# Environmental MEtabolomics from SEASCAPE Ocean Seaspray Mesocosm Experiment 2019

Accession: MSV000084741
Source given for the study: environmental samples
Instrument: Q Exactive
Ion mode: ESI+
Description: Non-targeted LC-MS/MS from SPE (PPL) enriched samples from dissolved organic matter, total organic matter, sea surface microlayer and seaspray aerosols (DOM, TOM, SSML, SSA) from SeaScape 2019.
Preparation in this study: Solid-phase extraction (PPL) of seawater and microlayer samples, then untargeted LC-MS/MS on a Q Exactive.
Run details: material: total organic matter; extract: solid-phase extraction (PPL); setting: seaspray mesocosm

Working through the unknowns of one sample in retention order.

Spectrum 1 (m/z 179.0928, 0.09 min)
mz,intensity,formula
95.0603,124,C5H7N2+ loss of C3H4N2O
120.0555,41,C6H6N3+ loss of C2H5NO
133.1012,95,
137.0822,999,C6H9N4+ loss of C2H2O
161.0954,48,
Result: Tentative composition C8H11N4O+. (p = 0.82)

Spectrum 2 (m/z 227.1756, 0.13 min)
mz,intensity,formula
100.1120,999,C6H14N+ loss of C6H9NO2
114.0916,49,C6H12NO+ loss of C6H11NO
143.0858,52,
167.0706,44,
171.1171,44,
185.1335,49,
199.0754,52,
199.1123,80,
199.1485,46,
209.0972,62,
209.1330,57,
209.1649,378,C12H21N2O+ loss of H2O
227.1758,767,precursor
Result: Ion C12H23N2O2+, likely [M+H]+ of C12H22N2O2; structure open. This scan alone may not settle the call. (p = 0.78)

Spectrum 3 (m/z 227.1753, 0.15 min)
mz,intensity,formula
100.1119,999,C6H14N+ loss of C6H9NO2
114.0913,57,C6H12NO+ loss of C6H11NO
185.0968,45,
199.0755,46,
199.1119,66,
209.0963,55,
209.1647,463,C12H21N2O+ loss of H2O
227.1755,724,precursor
Result: Ion C12H23N2O2+, likely [M+H]+ of C12H22N2O2; structure open. This scan alone may not settle the call. (p = 0.78)

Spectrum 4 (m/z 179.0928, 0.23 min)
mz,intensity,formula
95.0602,118,C5H7N2+ loss of C3H4N2O
133.1011,94,
137.0822,999,C6H9N4+ loss of C2H2O
161.0961,58,
Result: Tentative composition C8H11N4O+. (p = 0.82)

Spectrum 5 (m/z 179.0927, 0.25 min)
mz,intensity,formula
95.0602,130,C5H7N2+ loss of C3H4N2O
133.1011,77,
137.0616,41,
137.0821,999,C6H9N4+ loss of C2H2O
161.0965,69,
Result: Tentative composition C8H11N4O+. (p = 0.82)

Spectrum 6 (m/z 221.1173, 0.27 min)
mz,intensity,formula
119.0854,154,C9H11+ loss of C4H6O3
121.0648,146,C8H9O+ loss of C5H8O2
133.1014,173,C10H13+ loss of C3H4O3
137.0602,168,C8H9O2+ loss of C5H8O
147.0805,174,C10H11O+ loss of C3H6O2
147.1165,170,C11H15+ loss of C2H2O3
149.0235,293,C8H5O3+ loss of C5H12
161.0594,142,C10H9O2+ loss of C3H8O
161.0960,321,C11H13O+ loss of C2H4O2
161.1326,143,
165.0547,466,C9H9O3+ loss of C4H8
175.0751,156,C11H11O2+ loss of C2H6O
175.1114,183,C12H15O+ loss of CH2O2
179.1071,527,C11H15O2+ loss of C2H2O
193.0858,145,C11H13O3+ loss of C2H4
203.0702,142,
203.1062,212,C13H15O2+ loss of H2O
221.1174,999,precursor
Result: Ion C13H17O3+, likely [M+H]+ of C13H16O3; structure open. This scan alone may not settle the call. (p = 0.81)

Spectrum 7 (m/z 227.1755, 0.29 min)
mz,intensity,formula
100.1119,999,C6H14N+ loss of C6H9NO2
114.0918,46,C6H12NO+ loss of C6H11NO
171.0814,74,
171.1174,55,
185.0968,45,
199.1137,42,
209.1647,407,C12H21N2O+ loss of H2O
227.1755,814,precursor
Result: Ion C12H23N2O2+, likely [M+H]+ of C12H22N2O2; structure open. This scan alone may not settle the call. (p = 0.78)

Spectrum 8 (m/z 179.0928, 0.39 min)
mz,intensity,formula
95.0601,121,C5H7N2+ loss of C3H4N2O
133.1010,84,
137.0821,999,C6H9N4+ loss of C2H2O
161.0965,63,
179.0933,82,precursor
Result: Tentative composition C8H11N4O+. (p = 0.82)

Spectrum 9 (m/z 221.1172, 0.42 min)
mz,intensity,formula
119.0857,121,C9H11+ loss of C4H6O3
121.0652,144,C8H9O+ loss of C5H8O2
133.1016,156,C10H13+ loss of C3H4O3
137.0600,153,C8H9O2+ loss of C5H8O
147.0807,117,C10H11O+ loss of C3H6O2
147.1173,143,C11H15+ loss of C2H2O3
149.0234,271,C8H5O3+ loss of C5H12
161.0595,137,C10H9O2+ loss of C3H8O
161.0968,311,C11H13O+ loss of C2H4O2
161.1327,132,
165.0547,533,C9H9O3+ loss of C4H8
165.0912,132,C10H13O2+ loss of C3H4O
175.0755,138,C11H11O2+ loss of C2H6O
175.1117,243,C12H15O+ loss of CH2O2
175.1487,110,
179.1066,451,C11H15O2+ loss of C2H2O
203.1068,187,C13H15O2+ loss of H2O
221.1177,999,precursor
Result: Ion C13H17O3+, likely [M+H]+ of C13H16O3; structure open. This scan alone may not settle the call. (p = 0.80)

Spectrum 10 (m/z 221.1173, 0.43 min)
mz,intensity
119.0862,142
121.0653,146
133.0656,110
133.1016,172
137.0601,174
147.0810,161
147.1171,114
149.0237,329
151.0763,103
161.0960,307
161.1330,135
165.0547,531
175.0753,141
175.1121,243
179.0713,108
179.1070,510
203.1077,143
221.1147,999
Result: Ranked ion formulas (unconfirmed): C13H17O3+, score 0.92. If C13H17O3+: assigned ions: 179.1070 C11H15O2+, 175.1121 C12H15O+, 175.0753 C11H11O2+, 165.0547 C9H9O3+, 161.0960 C11H13O+, 149.0237 C8H5O3+, 147.1171 C11H15+, 147.0810 C10H11O+, 137.0601 C8H9O2+, 133.1016 C10H13+, 133.0656 C9H9O+, 121.0653 C8H9O+, 119.0862 C9H11+. Losses from the precursor: C2H2O to 179.1070, CH2O2 to 175.1121, C4H8 to 165.0547, C2H4O2 to 161.0960.

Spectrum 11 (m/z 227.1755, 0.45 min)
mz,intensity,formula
96.0807,50,C6H10N+ loss of C6H13NO2
100.1120,999,C6H14N+ loss of C6H9NO2
157.1015,64,
185.0959,56,
199.1124,57,
209.0973,89,
209.1650,348,C12H21N2O+ loss of H2O
227.1757,803,precursor
Result: Tentatively 1,8-diazacyclotetradecane-2,7-dione, O=C1CCCCC(=O)NCCCCCCN1 (C12H22N2O2, [M+H]+). This scan alone may not settle the call. (p = 0.59).
Ranked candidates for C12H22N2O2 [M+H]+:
  1,8-diazacyclotetradecane-2,7-dione, O=C1CCCCC(=O)NCCCCCCN1 59%
  something else 41%

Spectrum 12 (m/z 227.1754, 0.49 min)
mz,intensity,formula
83.0856,47,C6H11+ loss of C6H12N2O2
100.1120,999,C6H14N+ loss of C6H9NO2
171.1176,48,
185.0957,44,
199.1122,65,
209.1646,378,C12H21N2O+ loss of H2O
227.1754,736,precursor
Result: Ion C12H23N2O2+, likely [M+H]+ of C12H22N2O2; structure open. (p = 0.82).
Ranked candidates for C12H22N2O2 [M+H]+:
  1,8-diazacyclotetradecane-2,7-dione, O=C1CCCCC(=O)NCCCCCCN1 44%
  something else 56%

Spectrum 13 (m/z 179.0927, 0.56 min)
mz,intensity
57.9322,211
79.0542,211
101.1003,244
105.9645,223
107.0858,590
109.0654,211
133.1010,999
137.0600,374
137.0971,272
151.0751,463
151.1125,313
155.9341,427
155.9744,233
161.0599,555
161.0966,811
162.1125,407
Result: By mass alone: 137.0600 C8H9O2+, 133.1010 C10H13+, 107.0858 C8H11+.

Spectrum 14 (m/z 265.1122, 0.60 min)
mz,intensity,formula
81.0451,54,C4H5N2+ loss of C8H12N2OS
116.0529,47,C5H10NS+ loss of C7H7N3O
122.0713,683,C6H8N3+ loss of C6H9NOS
123.0792,385,C6H9N3+•
149.0230,67,
163.0392,51,
163.0754,49,
167.0928,63,C7H11N4O+ loss of C5H6S
177.0918,59,
191.0705,44,
191.1061,54,
205.0863,66,
205.1231,59,
205.1591,42,
219.1385,45,
220.0905,213,C11H14N3S+ loss of CH3NO
237.1164,207,C11H17N4S+ loss of CO
265.1116,999,precursor
Result: Tentative composition C12H17N4OS+. (p = 0.80)

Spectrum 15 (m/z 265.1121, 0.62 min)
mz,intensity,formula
115.0446,58,
116.0528,78,C5H10NS+ loss of C7H7N3O
122.0711,784,C6H8N3+ loss of C6H9NOS
123.0792,401,C6H9N3+•
149.0229,76,
150.0652,50,C7H8N3O+ loss of C5H9NS
167.0918,67,C7H11N4O+ loss of C5H6S
187.1109,51,
191.0696,66,
191.1059,78,
205.1217,78,
220.0903,219,C11H14N3S+ loss of CH3NO
221.9306,126,
223.9285,81,
237.1159,265,C11H17N4S+ loss of CO
241.8939,189,
247.1333,50,
265.1108,999,precursor
Result: Tentative composition C12H17N4OS+. (p = 0.80)

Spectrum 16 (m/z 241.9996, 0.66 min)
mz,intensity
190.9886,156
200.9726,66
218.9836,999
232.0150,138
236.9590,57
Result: Reads as inorganic or metal-containing ion. (p = 0.80)

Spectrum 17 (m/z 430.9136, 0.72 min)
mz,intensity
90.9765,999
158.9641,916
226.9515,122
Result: Likely salt cluster ion: C6H6O12Na7+. (p = 0.84)

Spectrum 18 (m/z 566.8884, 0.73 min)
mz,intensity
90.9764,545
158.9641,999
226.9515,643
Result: Reads as inorganic or metal-containing ion. (p = 0.80)

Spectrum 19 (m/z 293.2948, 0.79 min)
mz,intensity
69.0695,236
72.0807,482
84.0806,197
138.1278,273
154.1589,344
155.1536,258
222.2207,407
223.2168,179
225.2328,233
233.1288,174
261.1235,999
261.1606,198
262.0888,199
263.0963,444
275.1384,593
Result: Losses from the precursor: C5H8 to 225.2328. By mass alone: 154.1589 C10H20N+, 138.1278 C9H16N+, 84.0806 C5H10N+, 72.0807 C4H10N+, 69.0695 C5H9+. Often a marker: 84.0806 (lysine or pipecolate immonium); isomers are possible.

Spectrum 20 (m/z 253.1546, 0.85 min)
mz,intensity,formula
72.0442,181,C3H6NO+ loss of C10H15NO2
154.0863,128,C8H12NO2+ loss of C5H9NO
180.1020,237,C10H14NO2+ loss of C3H7NO
208.0968,999,C11H14NO3+ loss of C2H7N
253.1544,112,precursor
Result: Ion C13H21N2O3+, likely [M+H]+ of C13H20N2O3; structure open. (p = 0.76).
Ranked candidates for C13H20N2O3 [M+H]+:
  COc1ccc(OC(=O)N(C)C)c(CN(C)C)c1 6%
  COc1ccc(CN(C)C)c(OC(=O)N(C)C)c1 4%
  something else 90%

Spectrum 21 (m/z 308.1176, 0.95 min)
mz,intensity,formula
122.0712,999,C6H8N3+ loss of C7H10N2O2S
123.0793,289,C6H9N3+•
150.0662,50,C7H8N3O+ loss of C6H10N2OS
163.0980,46,C8H11N4+ loss of C5H7NO2S
279.1452,89,
Result: Tentative composition C13H18N5O2S+. This scan alone may not settle the call. (p = 0.89)

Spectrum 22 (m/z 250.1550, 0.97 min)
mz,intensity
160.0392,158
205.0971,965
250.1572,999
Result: Ranked ion formulas (unconfirmed): C13H20N3O2+, score 0.58. Losses from the precursor: C2H7N to 205.0971.

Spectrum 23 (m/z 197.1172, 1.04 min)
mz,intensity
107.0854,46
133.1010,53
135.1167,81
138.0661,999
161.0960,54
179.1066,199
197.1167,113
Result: The ion is C11H17O3+.

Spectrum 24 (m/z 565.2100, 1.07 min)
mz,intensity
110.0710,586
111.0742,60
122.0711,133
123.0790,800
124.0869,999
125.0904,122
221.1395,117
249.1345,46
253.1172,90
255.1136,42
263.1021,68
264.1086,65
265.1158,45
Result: By mass alone: 124.0869 C6H10N3+, 122.0711 C6H8N3+, 110.0710 C5H8N3+. Often a marker: 110.0710 (histidine immonium); isomers are possible.

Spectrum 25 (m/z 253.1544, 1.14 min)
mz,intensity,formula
72.0442,187,C3H6NO+ loss of C10H15NO2
154.0862,153,C8H12NO2+ loss of C5H9NO
180.1019,250,C10H14NO2+ loss of C3H7NO
208.0967,999,C11H14NO3+ loss of C2H7N
253.1556,147,precursor
Result: Ion C13H21N2O3+, likely [M+H]+ of C13H20N2O3; structure open. (p = 0.76).
Ranked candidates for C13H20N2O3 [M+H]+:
  COc1ccc(OC(=O)N(C)C)c(CN(C)C)c1 6%
  COc1ccc(CN(C)C)c(OC(=O)N(C)C)c1 4%
  something else 90%
